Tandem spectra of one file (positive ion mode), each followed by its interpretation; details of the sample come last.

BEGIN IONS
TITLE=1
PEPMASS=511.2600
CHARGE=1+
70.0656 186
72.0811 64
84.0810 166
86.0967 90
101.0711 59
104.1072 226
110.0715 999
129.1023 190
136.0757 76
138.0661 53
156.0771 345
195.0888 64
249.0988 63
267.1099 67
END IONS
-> Low-mass fragments fit 156.0771 C6H10N3O2+, 110.0715 C5H8N3+, 104.1072 C5H14NO+, 84.0810 C5H10N+, 70.0656 C4H8N+. No confident formula. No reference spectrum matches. Retention 0.3 min.

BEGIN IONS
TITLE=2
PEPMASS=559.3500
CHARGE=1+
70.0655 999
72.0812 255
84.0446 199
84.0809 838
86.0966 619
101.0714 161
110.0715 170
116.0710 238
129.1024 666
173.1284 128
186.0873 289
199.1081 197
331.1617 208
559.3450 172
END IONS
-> Low-mass fragments fit 116.0710 C5H10NO2+, 86.0966 C5H12N+, 84.0809 C5H10N+, 72.0812 C4H10N+, 70.0655 C4H8N+. Candidate ion formulas, none certain: C30H47N4O6+ 0.10. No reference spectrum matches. Retention 0.8 min.

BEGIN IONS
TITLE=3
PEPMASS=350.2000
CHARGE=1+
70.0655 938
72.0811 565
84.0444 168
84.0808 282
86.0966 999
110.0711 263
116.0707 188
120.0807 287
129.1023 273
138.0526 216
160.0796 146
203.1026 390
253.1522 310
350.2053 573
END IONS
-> Low-mass fragments fit 120.0807 C8H10N+, 86.0966 C5H12N+, 84.0808 C5H10N+, 72.0811 C4H10N+, 70.0655 C4H8N+. No confident formula. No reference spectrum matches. Retention 1.4 min.

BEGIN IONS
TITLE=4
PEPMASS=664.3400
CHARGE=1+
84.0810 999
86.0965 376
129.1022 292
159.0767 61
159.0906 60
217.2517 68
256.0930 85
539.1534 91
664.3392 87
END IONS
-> Low-mass fragments fit 159.0767 C6H11N2O3+, 86.0965 C5H12N+, 84.0810 C5H10N+. Candidate ion formulas, none certain: C28H50N5O13+ 0.21. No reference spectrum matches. Retention 1.4 min.

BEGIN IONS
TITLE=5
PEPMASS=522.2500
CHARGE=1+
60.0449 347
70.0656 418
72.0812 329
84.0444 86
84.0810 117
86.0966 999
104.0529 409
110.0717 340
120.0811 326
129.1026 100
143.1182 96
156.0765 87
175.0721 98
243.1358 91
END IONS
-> Low-mass fragments fit 110.0717 C5H8N3+, 86.0966 C5H12N+, 72.0812 C4H10N+, 70.0656 C4H8N+, 60.0449 C2H6NO+. No confident formula. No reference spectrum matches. Retention 1.6 min.

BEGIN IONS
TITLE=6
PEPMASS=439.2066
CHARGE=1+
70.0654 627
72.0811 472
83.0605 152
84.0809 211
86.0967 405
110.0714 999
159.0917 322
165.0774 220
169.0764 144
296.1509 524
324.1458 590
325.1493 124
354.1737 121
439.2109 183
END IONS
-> Likely NC(Cc1cnc[nH]1)C(=O)NC(Cc1c[nH]c2ccccc12)C(=O)N1CCCC1C(=O)O or a close isomer (C22H26N6O4, [M+H]+). Likely class: Carboxylic acids and derivatives. Retention 1.8 min.
Possible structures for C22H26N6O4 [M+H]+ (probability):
  NC(Cc1cnc[nH]1)C(=O)NC(Cc1c[nH]c2ccccc12)C(=O)N1CCCC1C(=O)O (74%)
  NC(Cc1c[nH]c2ccccc12)C(=O)NC(Cc1cnc[nH]1)C(=O)N1CCCC1C(=O)O (5%)
  something else (21%)

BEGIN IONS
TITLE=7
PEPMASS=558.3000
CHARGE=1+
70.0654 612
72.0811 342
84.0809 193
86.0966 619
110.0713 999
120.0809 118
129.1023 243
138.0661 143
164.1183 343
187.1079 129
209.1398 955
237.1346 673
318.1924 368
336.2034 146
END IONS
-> Low-mass fragments fit 164.1183 C9H14N3+, 110.0713 C5H8N3+, 86.0966 C5H12N+, 72.0811 C4H10N+, 70.0654 C4H8N+. No confident formula. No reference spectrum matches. Retention 2.2 min.

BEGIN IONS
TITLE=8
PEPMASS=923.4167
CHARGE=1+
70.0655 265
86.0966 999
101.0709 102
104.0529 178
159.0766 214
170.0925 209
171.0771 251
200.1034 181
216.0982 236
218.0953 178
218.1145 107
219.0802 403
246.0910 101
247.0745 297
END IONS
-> Low-mass fragments fit 171.0771 C7H11N2O3+, 170.0925 C7H12N3O2+, 159.0766 C6H11N2O3+, 86.0966 C5H12N+, 70.0655 C4H8N+. No confident formula. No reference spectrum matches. Retention 2.3 min.

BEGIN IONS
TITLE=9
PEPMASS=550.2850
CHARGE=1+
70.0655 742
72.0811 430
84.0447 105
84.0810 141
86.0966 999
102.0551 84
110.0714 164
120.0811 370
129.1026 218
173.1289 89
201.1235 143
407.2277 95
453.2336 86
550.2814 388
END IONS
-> Low-mass fragments fit 120.0811 C8H10N+, 110.0714 C5H8N3+, 86.0966 C5H12N+, 72.0811 C4H10N+, 70.0655 C4H8N+. No confident formula. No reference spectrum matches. Retention 3.2 min.

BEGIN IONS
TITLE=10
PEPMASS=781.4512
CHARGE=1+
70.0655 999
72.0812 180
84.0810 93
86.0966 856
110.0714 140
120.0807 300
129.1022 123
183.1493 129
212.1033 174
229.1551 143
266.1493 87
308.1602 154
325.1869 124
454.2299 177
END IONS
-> Low-mass fragments fit 120.0807 C8H10N+, 110.0714 C5H8N3+, 86.0966 C5H12N+, 72.0812 C4H10N+, 70.0655 C4H8N+. No confident formula. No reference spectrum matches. Retention 3.4 min.

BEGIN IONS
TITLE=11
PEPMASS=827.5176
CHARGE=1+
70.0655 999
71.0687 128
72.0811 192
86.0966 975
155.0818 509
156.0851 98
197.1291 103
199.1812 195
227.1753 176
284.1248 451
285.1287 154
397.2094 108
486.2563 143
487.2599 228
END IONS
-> Low-mass fragments fit 155.0818 C7H11N2O2+, 86.0966 C5H12N+, 72.0811 C4H10N+, 70.0655 C4H8N+. No confident formula. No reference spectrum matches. Retention 3.6 min.

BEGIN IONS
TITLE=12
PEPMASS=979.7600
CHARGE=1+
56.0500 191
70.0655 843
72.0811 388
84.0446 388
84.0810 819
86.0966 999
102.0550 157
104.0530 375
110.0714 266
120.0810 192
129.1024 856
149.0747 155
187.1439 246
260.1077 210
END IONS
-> Low-mass fragments fit 86.0966 C5H12N+, 84.0810 C5H10N+, 84.0446 C4H6NO+, 72.0811 C4H10N+, 70.0655 C4H8N+. No confident formula. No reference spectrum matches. Retention 4.1 min.

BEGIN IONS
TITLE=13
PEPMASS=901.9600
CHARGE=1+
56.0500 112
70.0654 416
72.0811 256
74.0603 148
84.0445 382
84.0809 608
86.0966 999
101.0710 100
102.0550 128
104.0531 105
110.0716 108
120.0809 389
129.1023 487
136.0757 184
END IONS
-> Low-mass fragments fit 120.0809 C8H10N+, 86.0966 C5H12N+, 84.0809 C5H10N+, 84.0445 C4H6NO+, 70.0654 C4H8N+. No confident formula. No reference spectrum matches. Retention 4.3 min.

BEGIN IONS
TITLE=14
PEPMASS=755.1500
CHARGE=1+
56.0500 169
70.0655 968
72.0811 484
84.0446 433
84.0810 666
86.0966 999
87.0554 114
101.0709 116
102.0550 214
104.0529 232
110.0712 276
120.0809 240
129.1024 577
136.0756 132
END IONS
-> Low-mass fragments fit 86.0966 C5H12N+, 84.0810 C5H10N+, 84.0446 C4H6NO+, 72.0811 C4H10N+, 70.0655 C4H8N+. No confident formula. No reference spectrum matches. Retention 4.5 min.

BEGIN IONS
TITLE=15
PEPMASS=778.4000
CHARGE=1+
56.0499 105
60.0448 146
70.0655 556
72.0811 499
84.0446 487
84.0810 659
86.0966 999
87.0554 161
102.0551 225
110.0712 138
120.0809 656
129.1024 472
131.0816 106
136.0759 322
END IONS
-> Low-mass fragments fit 120.0809 C8H10N+, 86.0966 C5H12N+, 84.0810 C5H10N+, 72.0811 C4H10N+, 70.0655 C4H8N+. No confident formula. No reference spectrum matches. Retention 4.6 min.

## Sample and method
Sample origin: Mus musculus
Mass spectrometer: Q Exactive
Sample: method: reverse phase C18, positive ESI, Q Exactive; material: duodenum; extract: methanol-water (1:1)
Dataset: ABX 3D Mouse Plates 1-16
